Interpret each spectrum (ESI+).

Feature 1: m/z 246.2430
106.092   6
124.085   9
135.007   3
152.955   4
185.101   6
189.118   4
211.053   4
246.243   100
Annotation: Tentative composition C14H32NO2+. tR 4.1 min.

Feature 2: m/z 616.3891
89.059   31 C4H9O2+
133.086   23
177.115   16
204.975   11
229.143   100 C12H21O4+
245.935   13
246.921   18
247.932   22
269.938   11
273.171   17 C17H23NO2+•
317.201   15
331.953   11
393.972   10
475.990   14
477.995   16
540.005   15
581.343   12
616.388   80 precursor
Annotation: C28H58NO13+; most likely C28H54O13 as [M+NH4]+. No structure assigned. This scan alone may not settle the call. (p = 0.75). tR 4.1 min.

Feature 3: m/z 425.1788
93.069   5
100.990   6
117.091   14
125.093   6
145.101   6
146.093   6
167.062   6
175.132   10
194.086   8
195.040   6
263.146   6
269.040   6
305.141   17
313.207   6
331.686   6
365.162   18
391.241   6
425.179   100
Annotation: Tentative composition C19H30NaO9+. This ion alone may not settle the call. tR 4.1 min.

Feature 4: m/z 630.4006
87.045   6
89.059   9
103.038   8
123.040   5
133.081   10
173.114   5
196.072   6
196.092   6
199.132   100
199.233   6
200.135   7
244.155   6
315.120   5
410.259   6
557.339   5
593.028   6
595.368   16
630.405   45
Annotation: Low-mass fragments fit 89.059 C4H9O2+, 87.045 C4H7O2+. Formula: undetermined. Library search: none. tR 4.1 min.

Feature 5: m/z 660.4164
89.059   23 C4H9O2+
133.086   17
177.112   11
229.145   100 C15H19NO+•
230.147   10
231.157   10
233.786   6
250.935   7
257.146   6
262.125   7
273.166   8
316.081   6
317.195   15 C16H29O6+
518.958   7
625.376   12 C30H57O13+ loss of H2O + NH3
626.375   9 C29H56NO13+ loss of CH6O
643.387   9 C30H59O14+ loss of NH3
660.414   81 precursor
Annotation: Tentative composition C30H62NO14+. (p = 0.57). tR 4.2 min.

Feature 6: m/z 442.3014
133.085   2
134.954   2
143.107   100 C8H15O2+
144.111   8
177.109   6
224.038   2
281.992   2
425.276   32 C20H41O9+ loss of NH3
426.274   5
442.301   20 precursor
Annotation: Tentative composition C20H44NO9+. This ion alone may not settle the call. (p = 0.71). tR 4.2 min.

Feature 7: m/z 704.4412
89.062   22
127.106   9
133.087   15
144.077   10
221.136   16
229.143   85 C12H21O4+
230.150   11
231.047   10
273.172   14 C17H23NO2+•
309.194   9 C17H27NO4+•
314.949   10
317.193   13
322.730   12
338.983   9
377.176   10
625.402   16
687.423   13
704.440   100 precursor
Annotation: C32H66NO15+; most likely C32H62O15 as [M+NH4]+. No structure assigned. This scan alone may not settle the call. (p = 0.82). tR 4.2 min.
Ranked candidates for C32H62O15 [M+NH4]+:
- O=C(O)CCCCCCCCC(=O)OCCOCCOCCOCCOCCOCCOCCOCCOCCOCCOCCO (in silico) 0.10
- O=C(CCCCCCCCC(=O)OCCOCCOCCOCCOCCOCCO)OCCOCCOCCOCCOCCO (in silico) 0.03
- other 0.87

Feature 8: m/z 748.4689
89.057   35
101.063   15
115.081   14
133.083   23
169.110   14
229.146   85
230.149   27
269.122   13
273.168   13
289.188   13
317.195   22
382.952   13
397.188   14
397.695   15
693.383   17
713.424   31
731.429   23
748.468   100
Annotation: The ion is C34H70NO16+. This scan alone may not settle the call. tR 4.2 min.

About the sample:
Organism: Homo sapiens
MS platform: maXis
Study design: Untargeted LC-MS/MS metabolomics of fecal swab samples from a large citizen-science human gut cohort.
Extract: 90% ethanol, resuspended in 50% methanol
Material: feces
Data set: AmericanGut3K dataset
